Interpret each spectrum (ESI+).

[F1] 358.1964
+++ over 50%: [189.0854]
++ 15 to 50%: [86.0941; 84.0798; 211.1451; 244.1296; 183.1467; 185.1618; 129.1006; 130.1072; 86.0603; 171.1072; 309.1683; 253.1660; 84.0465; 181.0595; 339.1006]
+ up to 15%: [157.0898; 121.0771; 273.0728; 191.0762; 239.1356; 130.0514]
Tentative composition C16H28N3O6+. This scan alone may not settle the call. Retention time: 0.6 min.
Chance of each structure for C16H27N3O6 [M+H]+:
Pro-Ile-Glu, CCC(C)C(NC(=O)C1CCCN1)C(=O)NC(CCC(=O)O)C(=O)O (16%)
something else (84%)
Fragment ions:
309.1683 C15H23N3O4+•
253.1660 C14H23NO3+•
211.1451 C11H19N2O2+ loss of C5H9NO4
189.0854 C7H13N2O4+ loss of C9H15NO2
181.0595 C8H9N2O3+ loss of C8H19NO3
130.0514 C8H6N2+•
86.0603 C4H8NO+
84.0798 C5H10N+

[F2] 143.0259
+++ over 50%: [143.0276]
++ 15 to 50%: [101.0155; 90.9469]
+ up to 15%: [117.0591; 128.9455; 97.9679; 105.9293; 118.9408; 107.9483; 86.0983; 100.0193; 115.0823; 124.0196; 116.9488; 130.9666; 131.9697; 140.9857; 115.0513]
Mass differences fit C2H2O to 101.0155, C2H7N to 97.9679. No confident formula. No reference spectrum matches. Retention time: 0.9 min.

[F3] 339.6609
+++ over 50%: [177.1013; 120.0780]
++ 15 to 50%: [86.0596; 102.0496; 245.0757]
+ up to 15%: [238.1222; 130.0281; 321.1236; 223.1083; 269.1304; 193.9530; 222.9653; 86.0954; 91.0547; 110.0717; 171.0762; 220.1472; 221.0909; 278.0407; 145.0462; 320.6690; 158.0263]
Small ions: 91.0547 C7H7+, 86.0954 C5H12N+, 86.0596 C4H8NO+. No confident formula. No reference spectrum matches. Retention time: 1.0 min.

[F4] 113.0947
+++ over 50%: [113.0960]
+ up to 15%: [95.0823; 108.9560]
Ion C7H13O+, likely [M+H]+ of C7H12O; structure open. Retention time: 1.3 min.

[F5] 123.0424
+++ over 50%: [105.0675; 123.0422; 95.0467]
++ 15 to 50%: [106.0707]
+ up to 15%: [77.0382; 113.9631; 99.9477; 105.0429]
Ion C7H7O2+, likely [M+H]+ of C7H6O2; structure open. Retention time: 1.6 min.

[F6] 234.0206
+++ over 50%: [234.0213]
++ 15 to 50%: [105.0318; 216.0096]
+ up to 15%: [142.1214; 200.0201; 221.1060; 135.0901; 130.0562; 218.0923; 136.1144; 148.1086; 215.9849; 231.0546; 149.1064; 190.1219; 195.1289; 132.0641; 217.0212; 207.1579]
Ion formula C11H8NO3S+; adduct and structure open. This scan alone may not settle the call. Retention time: 3.0 min.

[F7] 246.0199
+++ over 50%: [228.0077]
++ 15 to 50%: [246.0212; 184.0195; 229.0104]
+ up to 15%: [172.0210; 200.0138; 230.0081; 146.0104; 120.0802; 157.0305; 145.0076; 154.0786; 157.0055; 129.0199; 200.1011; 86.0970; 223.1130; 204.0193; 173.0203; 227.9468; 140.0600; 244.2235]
Tentative composition C10H9NNaO3S+. This ion alone may not settle the call. Retention time: 3.0 min.
Fragment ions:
246.0212 C10H9NNaO3S+ (precursor)
228.0077 C10H7NNaO2S+ loss of H2O
200.0138 C9H7NNaOS+ loss of CH2O2
184.0195 C9H7NNaS+ loss of CH2O3
173.0203 C8H6NaO3+ loss of C2H3NS
172.0210 C10H6NS+ loss of H3NaO3
145.0076 C7H6NaS+ loss of C3H3NO3

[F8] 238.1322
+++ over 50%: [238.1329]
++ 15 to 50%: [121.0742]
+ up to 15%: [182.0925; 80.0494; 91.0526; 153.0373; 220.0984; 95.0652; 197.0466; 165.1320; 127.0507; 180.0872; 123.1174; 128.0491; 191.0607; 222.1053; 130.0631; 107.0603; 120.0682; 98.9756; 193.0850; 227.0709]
Tentative composition C15H16N3+. The call may need more than this one scan. Retention time: 3.2 min.

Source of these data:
Study organism: Homo sapiens
Mass spectrometer: maXis
Method: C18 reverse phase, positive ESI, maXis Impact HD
Extract: SPE, 100% methanol elution
Setting: anaerobic
Material: culture supernatant
Medium: reinforced clostridial medium
Strain: Propionibacterium acnes HL082PA2
Project: HMP cultures full set
